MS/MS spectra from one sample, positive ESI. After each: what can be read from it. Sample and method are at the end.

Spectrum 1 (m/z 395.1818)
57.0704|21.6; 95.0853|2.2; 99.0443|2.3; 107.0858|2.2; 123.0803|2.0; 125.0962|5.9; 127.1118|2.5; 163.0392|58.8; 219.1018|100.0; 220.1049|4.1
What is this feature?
Formula candidates: C19H27N2O7+, score 0.16. Fragments with one fitting formula: 57.0704 C4H9+. Retention 4.0 min.

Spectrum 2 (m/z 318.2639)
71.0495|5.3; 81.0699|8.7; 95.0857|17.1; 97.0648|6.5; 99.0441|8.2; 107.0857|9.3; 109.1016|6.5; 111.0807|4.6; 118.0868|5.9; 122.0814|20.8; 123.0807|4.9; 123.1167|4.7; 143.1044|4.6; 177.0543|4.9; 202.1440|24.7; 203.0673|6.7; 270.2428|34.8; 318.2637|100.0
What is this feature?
Formula candidates: C17H36NO4+, score 0.63. Under C17H36NO4+: fragments: 270.2428 C16H32NO2+, 202.1440 C10H20NO3+, 123.1167 C9H15+, 123.0807 C8H11O+, 111.0807 C7H11O+, 109.1016 C8H13+, 107.0857 C8H11+, 99.0441 C5H7O2+, 97.0648 C6H9O+, 95.0857 C7H11+, 81.0699 C6H9+, 71.0495 C4H7O+. Retention 3.4 min.

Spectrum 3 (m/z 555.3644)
58.0656|85.9 = C3H8N+; 81.0702|9.8 = C6H9+; 84.0809|100.0 = C5H10N+; 102.0914|2.6; 110.0965|4.3 = C7H12N+; 115.0390|7.5 = C5H7O3+; 123.1168|50.5 = C9H15+; 133.0490|2.7; 140.1433|41.3 = C9H18N+; 159.0653|15.3 = C7H11O4+; 166.1591|41.1 = C11H20N+; 202.1081|11.4 = C9H16NO4+; 216.1231|49.6 = C10H18NO4+; 258.1702|2.9; 298.2005|73.6 = C16H28NO4+; 341.2449|4.0 = C18H33N2O4+; 423.3222|28.1 = C24H43N2O4+; 555.3644|73.9 = C29H51N2O8+ (precursor)
What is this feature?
Likely formula C29H50N2O8 ([M+H]+, ion C29H51N2O8+). Estimated probability 0.90. Retention 2.2 min.

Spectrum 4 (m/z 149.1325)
67.0547|22.2 = C5H7+; 69.0702|7.7 = C5H9+; 79.0181|7.1; 79.0545|13.0 = C6H7+; 81.0700|39.3 = C6H9+; 86.0257|16.4; 91.0543|37.6 = C7H7+; 93.0700|51.3 = C7H9+; 95.0310|24.2; 99.0033|25.0; 105.0700|23.2 = C8H9+; 107.0856|58.4 = C8H11+; 121.0283|16.3; 121.0648|7.5; 121.1012|32.2; 122.0193|82.9; 132.0038|13.6; 149.1326|100.0 = C11H17+ (precursor)
Identity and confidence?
The ion is C11H17+. This scan alone may not settle the call. Estimated probability 0.97. Retention 3.8 min.

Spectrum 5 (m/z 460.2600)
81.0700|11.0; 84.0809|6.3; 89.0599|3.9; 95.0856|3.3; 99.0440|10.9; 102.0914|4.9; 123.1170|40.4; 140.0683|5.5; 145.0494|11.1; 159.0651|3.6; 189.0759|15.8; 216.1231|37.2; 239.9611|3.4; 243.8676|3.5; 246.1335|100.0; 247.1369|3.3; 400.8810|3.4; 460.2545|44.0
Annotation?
Fragments with one fitting formula: 123.1170 C9H15+, 84.0809 C5H10N+, 81.0700 C6H9+. Retention 2.3 min.

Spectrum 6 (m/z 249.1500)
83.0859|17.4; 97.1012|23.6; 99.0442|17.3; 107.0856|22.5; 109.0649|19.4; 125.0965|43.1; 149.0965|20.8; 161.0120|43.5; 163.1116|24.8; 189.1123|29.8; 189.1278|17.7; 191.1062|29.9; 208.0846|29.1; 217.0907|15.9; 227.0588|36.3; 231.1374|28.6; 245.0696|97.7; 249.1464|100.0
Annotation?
Fragments with one fitting formula: 149.0965 C10H13O+, 125.0965 C8H13O+, 107.0856 C8H11+, 97.1012 C7H13+, 83.0859 C6H11+. Retention 2.7 min.

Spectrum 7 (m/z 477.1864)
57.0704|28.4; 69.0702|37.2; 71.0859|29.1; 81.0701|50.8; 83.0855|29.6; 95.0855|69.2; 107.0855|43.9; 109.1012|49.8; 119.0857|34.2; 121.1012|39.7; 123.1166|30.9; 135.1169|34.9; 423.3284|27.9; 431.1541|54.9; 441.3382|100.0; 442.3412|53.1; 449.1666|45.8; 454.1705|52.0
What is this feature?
Fragments with one fitting formula: 135.1169 C10H15+, 123.1166 C9H15+, 119.0857 C9H11+, 109.1012 C8H13+, 107.0855 C8H11+, 95.0855 C7H11+, 83.0855 C6H11+, 81.0701 C6H9+, 71.0859 C5H11+, 69.0702 C5H9+, 57.0704 C4H9+. Retention 5.3 min.

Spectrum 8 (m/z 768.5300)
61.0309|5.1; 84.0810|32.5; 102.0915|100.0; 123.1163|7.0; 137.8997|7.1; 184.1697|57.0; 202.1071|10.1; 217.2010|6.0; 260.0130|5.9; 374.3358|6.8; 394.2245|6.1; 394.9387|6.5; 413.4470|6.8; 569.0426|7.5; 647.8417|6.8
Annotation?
Fragments with one fitting formula: 123.1163 C9H15+, 84.0810 C5H10N+. Retention 2.1 min.

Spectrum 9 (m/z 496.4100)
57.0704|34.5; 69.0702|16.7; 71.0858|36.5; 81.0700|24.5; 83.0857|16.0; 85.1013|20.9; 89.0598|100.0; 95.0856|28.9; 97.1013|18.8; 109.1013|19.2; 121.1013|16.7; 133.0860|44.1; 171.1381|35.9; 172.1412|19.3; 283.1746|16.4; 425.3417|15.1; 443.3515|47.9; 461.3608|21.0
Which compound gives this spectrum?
Fragments with one fitting formula: 109.1013 C8H13+, 97.1013 C7H13+, 95.0856 C7H11+, 89.0598 C4H9O2+, 85.1013 C6H13+, 83.0857 C6H11+, 81.0700 C6H9+, 71.0858 C5H11+, 69.0702 C5H9+, 57.0704 C4H9+. Retention 5.7 min.

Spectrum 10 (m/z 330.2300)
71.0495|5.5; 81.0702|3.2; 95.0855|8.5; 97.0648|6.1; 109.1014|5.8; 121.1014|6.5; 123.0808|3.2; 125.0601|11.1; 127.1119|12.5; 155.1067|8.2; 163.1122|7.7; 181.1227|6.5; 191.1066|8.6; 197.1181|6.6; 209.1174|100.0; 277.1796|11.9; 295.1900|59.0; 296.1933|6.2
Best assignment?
Likely formula C17H28O5 ([M+NH4]+, ion C17H32NO5+). Much of the strong signal is not assigned to this ion. Retention 3.4 min.

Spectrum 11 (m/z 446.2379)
62.0605|6.8 = C2H8NO+; 81.0701|5.9 = C6H9+; 84.0810|3.3; 89.0599|3.4; 102.0914|100.0 = C5H12NO+; 103.0391|3.8; 123.1169|14.8 = C9H15+; 128.1070|5.7 = C7H14NO+; 133.0862|2.8; 145.0495|6.9 = C6H9O4+; 446.2385|26.2 = C21H36NO9+ (precursor)
Best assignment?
Best ion formula, uncertain: C21H36NO9+. Estimated probability 0.52. Retention 2.2 min.
Structure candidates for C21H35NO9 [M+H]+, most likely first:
  CC1(C)CC(OC(=O)CCC(=O)OCCOC(=O)CCC(=O)O)CC(C)(C)N1CCO (in silico) (0.21)
  not listed (0.79)

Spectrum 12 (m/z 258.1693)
57.0705|3.8; 58.0656|5.8; 67.0547|5.5 = C5H7+; 81.0701|25.0 = C6H9+; 84.0810|3.8; 95.0856|4.4 = C7H11+; 99.0440|2.7; 101.0236|3.0; 101.0597|10.3 = C5H9O2+; 102.0914|3.3; 123.1169|100.0 = C9H15+; 124.1202|3.4; 140.0682|15.6; 235.0465|3.2; 235.0763|3.8; 258.1703|10.6 = C13H24NO4+ (precursor)
Best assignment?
Likely formula C13H20O4 ([M+NH4]+, ion C13H24NO4+). Estimated probability 0.78. Retention 2.3 min.

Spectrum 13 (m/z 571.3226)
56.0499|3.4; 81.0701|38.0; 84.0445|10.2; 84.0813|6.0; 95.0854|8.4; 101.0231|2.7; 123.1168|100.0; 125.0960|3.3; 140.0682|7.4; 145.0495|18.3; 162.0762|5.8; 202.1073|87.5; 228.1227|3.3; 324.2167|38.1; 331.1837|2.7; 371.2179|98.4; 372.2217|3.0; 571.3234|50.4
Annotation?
Formula candidates: C28H47N2O10+, score 0.14. Fragments with one fitting formula: 123.1168 C9H15+, 95.0854 C7H11+, 84.0813 C5H10N+, 84.0445 C4H6NO+, 81.0701 C6H9+. Retention 4.0 min.

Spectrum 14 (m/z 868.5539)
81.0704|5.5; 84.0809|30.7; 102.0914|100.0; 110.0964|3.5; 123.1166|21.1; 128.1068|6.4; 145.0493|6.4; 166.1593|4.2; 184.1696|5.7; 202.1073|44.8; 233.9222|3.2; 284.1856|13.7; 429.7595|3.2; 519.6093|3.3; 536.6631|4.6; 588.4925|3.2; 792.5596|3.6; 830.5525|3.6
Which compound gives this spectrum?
Fragments with one fitting formula: 123.1166 C9H15+, 84.0809 C5H10N+, 81.0704 C6H9+. Retention 2.3 min.

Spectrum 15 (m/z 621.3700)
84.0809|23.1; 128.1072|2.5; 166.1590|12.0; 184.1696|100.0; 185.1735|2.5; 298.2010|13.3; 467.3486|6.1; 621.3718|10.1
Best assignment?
Fragments with one fitting formula: 166.1590 C11H20N+, 84.0809 C5H10N+. Retention 2.1 min.

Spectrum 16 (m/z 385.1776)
57.0703|13.8 = C4H9+; 67.0546|17.4 = C5H7+; 69.0702|22.6 = C5H9+; 81.0700|35.9 = C6H9+; 83.0857|20.5 = C6H11+; 93.0700|14.6 = C7H9+; 95.0855|47.7 = C7H11+; 97.0647|18.1 = C6H9O+; 97.1011|22.3 = C7H13+; 107.0854|17.6 = C8H11+; 109.1012|35.6 = C8H13+; 121.1012|23.6; 123.1167|22.6 = C9H15+; 133.1014|16.9 = C10H13+; 135.1169|15.5 = C10H15+; 331.2626|27.1; 349.2739|32.9; 385.1787|100.0 = C21H30KO4+ (precursor)
Which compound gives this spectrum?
Best ion formula, uncertain: C21H30KO4+. Estimated probability 0.74. Retention 5.3 min.

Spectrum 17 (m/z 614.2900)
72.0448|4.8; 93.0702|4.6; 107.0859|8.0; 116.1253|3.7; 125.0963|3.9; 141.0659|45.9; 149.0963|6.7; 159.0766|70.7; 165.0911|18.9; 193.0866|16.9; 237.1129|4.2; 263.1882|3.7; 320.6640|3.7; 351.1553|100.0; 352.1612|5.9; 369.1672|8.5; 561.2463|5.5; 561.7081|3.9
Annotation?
Fragments with one fitting formula: 141.0659 C6H9N2O2+, 107.0859 C8H11+. Retention 4.3 min.

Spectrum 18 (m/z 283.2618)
57.0704|23.1 = C4H9+; 69.0702|21.6 = C5H9+; 71.0859|21.9 = C5H11+; 81.0702|25.6 = C6H9+; 83.0858|21.4 = C6H11+; 85.1012|13.7 = C6H13+; 93.0700|14.9 = C7H9+; 95.0856|27.1 = C7H11+; 97.0649|17.6 = C6H9O+; 97.1013|18.3 = C7H13+; 99.0441|15.2 = C5H7O2+; 107.0492|100.0; 109.1010|13.1 = C8H13+; 111.0805|12.6 = C7H11O+; 121.1015|20.5; 125.0961|14.9 = C8H13O+; 135.1172|16.1 = C10H15+; 265.1425|14.7
What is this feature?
Likely formula C18H34O2 ([M+H]+, ion C18H35O2+). Estimated probability 0.80. Retention 3.3 min.

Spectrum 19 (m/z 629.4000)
75.9233|3.0; 81.0700|6.2 = C6H9+; 84.0809|13.9 = C5H10N+; 102.0915|100.0 = C5H12NO+; 108.8605|2.9; 123.1169|13.2 = C9H15+; 128.1067|4.3 = C7H14NO+; 145.0498|4.7 = C6H9O4+; 184.1696|5.3 = C11H22NO+; 202.1075|4.1 = C9H16NO4+; 246.1340|24.9 = C11H20NO5+; 248.8520|3.2; 264.8682|2.7; 302.1949|3.2; 325.6857|3.3; 385.2698|4.1 = C20H37N2O5+; 443.6886|3.5; 629.4031|18.2 = C32H57N2O10+ (precursor)
What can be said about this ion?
Best ion formula, uncertain: C32H57N2O10+. Estimated probability 0.60. Retention 2.0 min.
Structure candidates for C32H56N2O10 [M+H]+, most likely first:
  CC1(C)CC(OC(=O)CCC(=O)OCCOC(=O)CCC(=O)OC2CC(C)(C)N(CCO)C(C)(C)C2)CC(C)(C)N1CCO (in silico) (0.14)
  not listed (0.86)

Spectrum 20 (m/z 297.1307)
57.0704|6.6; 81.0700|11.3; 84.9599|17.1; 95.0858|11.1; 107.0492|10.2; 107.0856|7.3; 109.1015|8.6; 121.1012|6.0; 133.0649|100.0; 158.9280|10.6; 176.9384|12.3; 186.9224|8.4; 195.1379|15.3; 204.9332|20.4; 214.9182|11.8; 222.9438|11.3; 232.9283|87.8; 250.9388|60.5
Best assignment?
Likely formula C15H20O6 ([M+H]+, ion C15H21O6+). Much of the strong signal is not assigned to this ion. Retention 4.2 min.

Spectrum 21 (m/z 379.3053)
55.0548|14.5 = C4H7+; 73.0651|100.0 = C4H9O+; 125.0961|3.7; 145.1227|3.0
Identity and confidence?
Best ion formula, uncertain: C20H43O6+. Estimated probability 0.56. Retention 3.6 min.
Structure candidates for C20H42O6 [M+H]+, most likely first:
  4-[4-[4-[4-(4-hydroxybutoxy)butoxy]butoxy]butoxy]butan-1-ol, OCCCCOCCCCOCCCCOCCCCOCCCCO (0.35)
  not listed (0.65)

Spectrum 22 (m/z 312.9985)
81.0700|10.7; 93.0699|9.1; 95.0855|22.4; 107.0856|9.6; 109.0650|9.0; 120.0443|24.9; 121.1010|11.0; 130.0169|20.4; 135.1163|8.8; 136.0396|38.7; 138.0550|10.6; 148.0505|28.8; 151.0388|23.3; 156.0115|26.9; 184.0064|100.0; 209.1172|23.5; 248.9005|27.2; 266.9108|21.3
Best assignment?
Fragments with one fitting formula: 107.0856 C8H11+, 95.0855 C7H11+, 93.0699 C7H9+, 81.0700 C6H9+. Retention 2.5 min.

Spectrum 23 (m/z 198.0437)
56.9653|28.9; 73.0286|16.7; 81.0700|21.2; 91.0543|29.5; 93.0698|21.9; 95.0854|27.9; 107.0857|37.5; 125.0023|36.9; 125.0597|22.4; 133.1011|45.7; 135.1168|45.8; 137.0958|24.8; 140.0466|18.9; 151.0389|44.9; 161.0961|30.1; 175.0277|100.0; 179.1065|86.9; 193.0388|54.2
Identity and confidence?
Fragments with one fitting formula: 93.0698 C7H9+, 91.0543 C7H7+, 81.0700 C6H9+, 73.0286 C3H5O2+. Retention 2.8 min.

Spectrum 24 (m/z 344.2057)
89.0599|14.3 = C4H9O2+; 97.0650|9.3 = C6H9O+; 99.0440|14.0 = C5H7O2+; 102.0916|10.7; 109.0652|5.4 = C7H9O+; 123.1169|4.9 = C9H15+; 131.0491|5.5 = C9H7O+; 133.0652|16.7 = C9H9O+; 133.0861|11.3 = C6H13O3+; 135.0803|4.8 = C9H11O+; 137.0598|100.0 = C8H9O2+; 149.0964|4.8 = C10H13O+; 151.0753|5.4 = C9H11O2+; 153.0915|4.6 = C9H13O2+; 163.0754|35.9 = C10H11O2+; 181.0500|32.2 = C9H9O4+; 182.0533|15.6; 183.1019|4.5 = C10H15O3+
Annotation?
Best ion formula, uncertain: C17H30NO6+. Estimated probability 0.59. Retention 2.6 min.

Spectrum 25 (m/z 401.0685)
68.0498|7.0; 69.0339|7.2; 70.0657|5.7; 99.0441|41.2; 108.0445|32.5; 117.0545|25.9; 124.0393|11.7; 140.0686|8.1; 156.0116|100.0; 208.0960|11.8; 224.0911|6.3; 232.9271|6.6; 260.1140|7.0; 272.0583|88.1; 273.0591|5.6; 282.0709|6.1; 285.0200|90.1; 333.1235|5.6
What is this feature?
Fragments with one fitting formula: 117.0545 C5H9O3+, 70.0657 C4H8N+, 69.0339 C4H5O+, 68.0498 C4H6N+. Retention 2.4 min.

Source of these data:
Species: Homo sapiens
MS platform: Q Exactive
Sample: method: C18 positive ESI, Q Exactive
Dataset: Amerindians UrbanizationGradient
